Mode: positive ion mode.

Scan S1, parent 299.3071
86.1148 10
88.0756 13 C4H10NO+
93.0714 14
96.0091 9
101.9813 8
125.0333 8
136.9330 12
171.9944 11
182.0192 9
216.9245 8
217.0972 9
237.1671 10
282.2796 100 C18H36NO+ (NH3 lost)
283.2798 24
Call: Tentatively N-(4-aminobutyl)tetradecanamide, CCCCCCCCCCCCCC(=O)NCCCCN or a related isomer (C18H38N2O, [M+H]+). (p = 0.59). Retention 5.8 min.
Structure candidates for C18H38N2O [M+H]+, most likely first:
N-(2-aminoethyl)hexadecanamide, CCCCCCCCCCCCCCCC(=O)NCCN (0.13)
N-(4-aminobutyl)tetradecanamide, CCCCCCCCCCCCCC(=O)NCCCCN (0.03)
not listed (0.84)

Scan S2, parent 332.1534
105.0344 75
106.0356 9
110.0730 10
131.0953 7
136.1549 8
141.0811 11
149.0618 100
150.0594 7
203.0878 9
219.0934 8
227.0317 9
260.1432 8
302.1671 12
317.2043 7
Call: Formula candidates: C15H26NO5S+ (score 0.25, explains 73%). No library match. Retention 4.1 min.

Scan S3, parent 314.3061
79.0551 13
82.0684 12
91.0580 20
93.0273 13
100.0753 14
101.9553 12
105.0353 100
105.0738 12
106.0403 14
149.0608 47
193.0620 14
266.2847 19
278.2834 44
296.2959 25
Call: Best ion formula, uncertain: C19H40NO2+. Much of the strong signal is not assigned to this ion. Retention 5.8 min.

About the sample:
Species: Porites
Acquired on: maXis
Study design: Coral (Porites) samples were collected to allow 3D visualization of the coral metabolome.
Material: coral tissue
Dataset: 3D Coral Metabolomics
MassIVE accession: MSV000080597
